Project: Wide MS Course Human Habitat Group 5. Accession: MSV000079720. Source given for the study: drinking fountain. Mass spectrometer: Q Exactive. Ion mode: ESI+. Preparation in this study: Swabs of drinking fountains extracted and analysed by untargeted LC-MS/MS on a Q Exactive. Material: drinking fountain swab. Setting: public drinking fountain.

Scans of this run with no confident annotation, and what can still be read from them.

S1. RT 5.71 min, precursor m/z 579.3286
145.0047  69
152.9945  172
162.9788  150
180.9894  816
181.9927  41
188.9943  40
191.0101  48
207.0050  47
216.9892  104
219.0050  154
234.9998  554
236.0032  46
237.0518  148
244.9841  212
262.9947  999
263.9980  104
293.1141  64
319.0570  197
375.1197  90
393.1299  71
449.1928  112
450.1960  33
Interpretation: Ion C28H52O10P+, likely [M+H]+ of C28H51O10P; structure open.
Chance of each structure for C28H51O10P [M+H]+: 18% CCCCOC(=O)CC(C(=O)OCCCC)P(=O)(OCCCC)C(CC(=O)OCCCC)C(=O)OCCCC (in silico); 82% something else
Peaks: 145.0047: C5H6O3P+; 152.9945: C3H6O5P+; 162.9788: C4H4O5P+; 180.9894: C4H6O6P+; 191.0101: C6H8O5P+; 207.0050: C6H8O6P+; 216.9892: C7H6O6P+; 219.0050: C7H8O6P+; 234.9998: C7H8O7P+; 237.0518: C8H14O6P+; 244.9841: C8H6O7P+; 262.9947: C8H8O8P+; 293.1141: C12H22O6P+; 393.1299: C16H26O9P+; 449.1928: C20H34O9P+

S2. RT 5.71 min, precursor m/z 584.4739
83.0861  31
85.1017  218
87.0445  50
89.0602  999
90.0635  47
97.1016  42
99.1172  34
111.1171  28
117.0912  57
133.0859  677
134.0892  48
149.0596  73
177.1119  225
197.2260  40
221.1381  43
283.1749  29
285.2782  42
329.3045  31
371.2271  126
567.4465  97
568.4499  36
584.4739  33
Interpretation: [M+NH4]+ of C30H62O9; a weak lead is CCCCCCCCCCCCCCOCCOCCOCCOCCOCCOCCOCCOCCO or something close to it.
Chance of each structure for C30H62O9 [M+NH4]+: 64% CCCCCCCCCCCCCCOCCOCCOCCOCCOCCOCCOCCOCCO; 36% something else
Peaks: 85.1017: C6H13+; 87.0445: C4H7O2+; 89.0602: C4H9O2+; 97.1016: C7H13+; 117.0912: C6H13O2+; 149.0596: C9H9O2+; 177.1119: C8H17O4+; 221.1381: C10H21O5+; 285.2782: C18H37O2+; 371.2271: C16H35O9+; 567.4465: C30H63O9+ (NH3 lost); 584.4739: C30H66NO9+ precursor

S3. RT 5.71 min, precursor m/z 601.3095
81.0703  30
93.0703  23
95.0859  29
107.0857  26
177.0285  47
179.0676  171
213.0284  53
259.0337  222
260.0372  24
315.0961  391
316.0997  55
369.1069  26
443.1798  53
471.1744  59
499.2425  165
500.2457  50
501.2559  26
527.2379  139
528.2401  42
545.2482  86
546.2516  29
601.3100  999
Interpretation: Ion C28H51NaO10P+, likely [M+Na]+ of C28H51O10P; structure open.
Peaks: 81.0703: C6H9+; 93.0703: C7H9+; 95.0859: C7H11+; 107.0857: C8H11+; 177.0285: C4H11NaO4P+; 179.0676: C8H12NaO3+; 213.0284: C7H11NaO4P+; 259.0337: C8H13NaO6P+; 315.0961: C12H21NaO6P+; 369.1069: C15H23NaO7P+; 443.1798: C19H33NaO8P+; 471.1744: C20H33NaO9P+; 499.2425: C23H41NaO8P+; 527.2379: C24H41NaO9P+ (C4H10O lost); 545.2482: C24H43NaO10P+ (C4H8 lost); 601.3100: C28H51NaO10P+ precursor

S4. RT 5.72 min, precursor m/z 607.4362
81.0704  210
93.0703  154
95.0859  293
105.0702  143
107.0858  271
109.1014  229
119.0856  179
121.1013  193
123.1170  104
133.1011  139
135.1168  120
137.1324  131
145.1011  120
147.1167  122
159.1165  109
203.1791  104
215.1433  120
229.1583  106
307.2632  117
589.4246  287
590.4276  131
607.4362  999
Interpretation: Mass differences fit H2O to 589.4246. Formula candidates: C39H59O5+ 0.89. If right, neutral C39H58O5, [M+H]+. Assuming C39H59O5+: assigned ions: 589.4246 C39H57O4+, 307.2632 C20H35O2+, 229.1583 C16H21O+, 215.1433 C15H19O+, 203.1791 C15H23+, 159.1165 C12H15+, 147.1167 C11H15+, 145.1011 C11H13+, 137.1324 C10H17+, 135.1168 C10H15+, 123.1170 C9H15+, 119.0856 C9H11+, 109.1014 C8H13+, 107.0858 C8H11+, 105.0702 C8H9+, 95.0859 C7H11+, 93.0703 C7H9+, 81.0704 C6H9+.

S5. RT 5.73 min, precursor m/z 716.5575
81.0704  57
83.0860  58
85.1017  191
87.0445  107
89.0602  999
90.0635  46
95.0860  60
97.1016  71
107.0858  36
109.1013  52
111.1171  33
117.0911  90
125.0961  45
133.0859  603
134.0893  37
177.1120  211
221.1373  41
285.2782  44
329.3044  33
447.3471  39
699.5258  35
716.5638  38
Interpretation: By mass alone: 109.1013 C8H13+, 97.1016 C7H13+, 95.0860 C7H11+, 89.0602 C4H9O2+, 87.0445 C4H7O2+, 85.1017 C6H13+, 83.0860 C6H11+, 81.0704 C6H9+.

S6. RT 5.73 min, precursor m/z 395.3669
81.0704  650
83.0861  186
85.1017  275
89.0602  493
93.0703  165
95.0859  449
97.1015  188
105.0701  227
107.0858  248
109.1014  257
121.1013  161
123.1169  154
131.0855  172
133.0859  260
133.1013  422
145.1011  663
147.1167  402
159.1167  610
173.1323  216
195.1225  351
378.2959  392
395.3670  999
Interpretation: Ion C29H47+, likely [M+H-2H2O]+ of C29H50O2; structure open. Likely class: Steroids and steroid derivatives.
Peaks: 81.0704: C6H9+; 83.0861: C6H11+; 85.1017: C6H13+; 93.0703: C7H9+; 95.0859: C7H11+; 97.1015: C7H13+; 105.0701: C8H9+; 107.0858: C8H11+; 109.1014: C8H13+; 123.1169: C9H15+; 131.0855: C10H11+; 145.1011: C11H13+; 147.1167: C11H15+; 159.1167: C12H15+; 173.1323: C13H17+; 395.3670: C29H47+ precursor

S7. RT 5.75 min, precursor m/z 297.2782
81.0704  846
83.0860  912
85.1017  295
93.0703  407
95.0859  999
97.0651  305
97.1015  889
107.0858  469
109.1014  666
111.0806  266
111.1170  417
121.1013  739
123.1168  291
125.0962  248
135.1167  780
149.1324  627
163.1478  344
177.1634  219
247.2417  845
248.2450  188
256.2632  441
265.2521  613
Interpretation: Ion C19H37O2+, likely [M+H]+ of C19H36O2; structure open. Likely class: Fatty Acyls.
Peaks: 81.0704: C6H9+; 83.0860: C6H11+; 85.1017: C6H13+; 93.0703: C7H9+; 95.0859: C7H11+; 97.0651: C6H9O+; 97.1015: C7H13+; 107.0858: C8H11+; 109.1014: C8H13+; 111.0806: C7H11O+; 111.1170: C8H15+; 123.1168: C9H15+; 135.1167: C10H15+; 149.1324: C11H17+; 163.1478: C12H19+; 247.2417: C18H31+ (CH6O2 lost); 265.2521: C18H33O+ (CH4O lost)

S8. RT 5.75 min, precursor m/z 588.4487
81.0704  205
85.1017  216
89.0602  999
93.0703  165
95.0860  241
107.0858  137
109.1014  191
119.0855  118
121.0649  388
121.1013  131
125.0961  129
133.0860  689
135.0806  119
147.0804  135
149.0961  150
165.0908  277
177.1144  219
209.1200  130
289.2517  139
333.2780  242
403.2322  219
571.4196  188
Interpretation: Best ion formula, uncertain: C32H62NO8+.
Peaks: 81.0704: C6H9+; 85.1017: C6H13+; 93.0703: C7H9+; 95.0860: C7H11+; 107.0858: C8H11+; 109.1014: C8H13+; 119.0855: C9H11+; 121.0649: C8H9O+; 147.0804: C10H11O+; 165.0908: C10H13O2+; 209.1200: C15H15N+•; 289.2517: C20H33O+; 403.2322: C20H35O8+; 571.4196: C32H59O8+ (NH3 lost)

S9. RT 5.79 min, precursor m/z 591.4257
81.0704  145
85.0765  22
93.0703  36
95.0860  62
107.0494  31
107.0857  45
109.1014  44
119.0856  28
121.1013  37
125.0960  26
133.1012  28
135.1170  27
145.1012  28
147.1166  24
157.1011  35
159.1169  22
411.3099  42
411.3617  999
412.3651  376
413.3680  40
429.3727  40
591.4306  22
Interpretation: [M+H]+ of C35H58O7; a weak lead is CCC(CCC(C)C1CCC2C3C(=O)C=C4CC(OC5OC(CO)C(O)C(O)C5O)CCC4(C)C3CCC12C)C(C)C or something close to it.
Chance of each structure for C35H58O7 [M+H]+: 65% CCC(CCC(C)C1CCC2C3C(=O)C=C4CC(OC5OC(CO)C(O)C(O)C5O)CCC4(C)C3CCC12C)C(C)C; 35% something else
Peaks: 81.0704: C6H9+; 95.0860: C7H11+; 107.0857: C8H11+; 109.1014: C8H13+; 411.3099: C24H43O5+; 411.3617: C29H47O+; 429.3727: C29H49O2+; 591.4306: C35H59O7+ precursor

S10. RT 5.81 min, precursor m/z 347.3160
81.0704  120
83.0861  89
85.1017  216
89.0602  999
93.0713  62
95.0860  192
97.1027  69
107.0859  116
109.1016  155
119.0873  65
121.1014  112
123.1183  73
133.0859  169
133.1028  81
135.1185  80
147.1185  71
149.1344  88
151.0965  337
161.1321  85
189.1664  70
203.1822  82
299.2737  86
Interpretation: [M+H]+ of C20H42O4; a weak lead is 2-[2-(2-tetradecoxyethoxy)ethoxy]ethanol, CCCCCCCCCCCCCCOCCOCCOCCO or something close to it. Likely class: Organooxygen compounds.
Chance of each structure for C20H42O4 [M+H]+: 66% 2-[2-(2-tetradecoxyethoxy)ethoxy]ethanol, CCCCCCCCCCCCCCOCCOCCOCCO; 34% something else
Peaks: 81.0704: C6H9+; 83.0861: C6H11+; 85.1017: C6H13+; 95.0860: C7H11+; 107.0859: C8H11+; 109.1016: C8H13+; 151.0965: C6H15O4+; 161.1321: C12H17+

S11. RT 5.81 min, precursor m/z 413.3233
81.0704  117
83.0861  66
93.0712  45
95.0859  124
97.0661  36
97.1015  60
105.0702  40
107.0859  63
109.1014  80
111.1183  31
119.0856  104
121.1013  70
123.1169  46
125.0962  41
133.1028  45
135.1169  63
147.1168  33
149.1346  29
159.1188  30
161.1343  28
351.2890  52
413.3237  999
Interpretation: [M+Na]+ of C22H46O5; a weak lead is 2-[2-[2-(2-tetradecoxyethoxy)ethoxy]ethoxy]ethanol, CCCCCCCCCCCCCCOCCOCCOCCOCCO or something close to it. Likely class: Organooxygen compounds. Another ion of the same compound would help confirm this.
Peaks: 81.0704: C6H9+; 83.0861: C6H11+; 95.0859: C7H11+; 97.1015: C7H13+; 105.0702: C8H9+; 107.0859: C8H11+; 109.1014: C8H13+; 119.0856: C9H11+; 123.1169: C9H15+; 135.1169: C10H15+; 147.1168: C11H15+; 413.3237: C22H46NaO5+ precursor

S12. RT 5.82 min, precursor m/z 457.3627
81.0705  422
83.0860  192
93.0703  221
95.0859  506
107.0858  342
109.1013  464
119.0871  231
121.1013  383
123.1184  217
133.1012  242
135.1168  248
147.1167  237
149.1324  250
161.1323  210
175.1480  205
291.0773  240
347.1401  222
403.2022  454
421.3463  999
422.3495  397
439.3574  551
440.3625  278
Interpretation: Ion formula C25H49N2O5+; adduct and structure open. Another ion of the same compound would help confirm this.
Peaks: 81.0705: C6H9+; 83.0860: C6H11+; 93.0703: C7H9+; 95.0859: C7H11+; 107.0858: C8H11+; 109.1013: C8H13+; 135.1168: C10H15+; 147.1167: C11H15+; 149.1324: C11H17+; 161.1323: C12H17+; 175.1480: C13H19+

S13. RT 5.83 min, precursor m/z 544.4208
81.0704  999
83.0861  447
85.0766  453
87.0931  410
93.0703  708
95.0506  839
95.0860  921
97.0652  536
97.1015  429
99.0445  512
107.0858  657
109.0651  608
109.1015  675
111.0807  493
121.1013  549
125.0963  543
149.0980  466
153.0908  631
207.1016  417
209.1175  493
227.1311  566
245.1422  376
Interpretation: Best ion formula, uncertain: C30H58NO7+. A better scan would help confirm this.
Peaks: 81.0704: C6H9+; 83.0861: C6H11+; 93.0703: C7H9+; 95.0860: C7H11+; 97.0652: C6H9O+; 97.1015: C7H13+; 99.0445: C5H7O2+; 107.0858: C8H11+; 109.0651: C7H9O+; 109.1015: C8H13+; 111.0807: C7H11O+; 207.1016: C12H15O3+; 209.1175: C12H17O3+; 227.1311: C15H17NO+•; 245.1422: C15H19NO2+•

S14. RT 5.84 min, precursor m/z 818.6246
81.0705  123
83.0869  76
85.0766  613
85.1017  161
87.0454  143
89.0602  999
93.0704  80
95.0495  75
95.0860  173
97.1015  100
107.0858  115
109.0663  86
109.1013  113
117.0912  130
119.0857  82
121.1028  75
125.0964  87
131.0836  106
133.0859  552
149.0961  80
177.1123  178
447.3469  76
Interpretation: Best ion formula, uncertain: C41H88NO14+. A better scan would help confirm this.
Chance of each structure for C41H84O14 [M+NH4]+: 32% CCCCCCCCCCCCCCCOCCOCCOCCOCCOCCOCCOCCOCCOCCOCCOCCOCCOCCO; 68% something else
Peaks: 81.0705: C6H9+; 85.1017: C6H13+; 89.0602: C4H9O2+; 93.0704: C7H9+; 95.0495: C6H7O+; 95.0860: C7H11+; 97.1015: C7H13+; 107.0858: C8H11+; 109.1013: C8H13+; 117.0912: C6H13O2+; 119.0857: C9H11+; 177.1123: C8H17O4+; 447.3469: C28H47O4+

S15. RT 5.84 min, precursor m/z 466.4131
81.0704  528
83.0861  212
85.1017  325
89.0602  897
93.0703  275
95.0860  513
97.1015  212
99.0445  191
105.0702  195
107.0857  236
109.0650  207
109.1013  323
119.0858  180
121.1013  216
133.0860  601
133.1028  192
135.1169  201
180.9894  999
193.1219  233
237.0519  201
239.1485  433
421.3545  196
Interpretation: Mass differences fit C2H7N to 421.3545. By mass alone: 135.1169 C10H15+, 119.0858 C9H11+, 109.1013 C8H13+, 109.0650 C7H9O+, 107.0857 C8H11+, 105.0702 C8H9+, 99.0445 C5H7O2+, 97.1015 C7H13+, 95.0860 C7H11+, 93.0703 C7H9+, 89.0602 C4H9O2+, 85.1017 C6H13+, 83.0861 C6H11+, 81.0704 C6H9+.
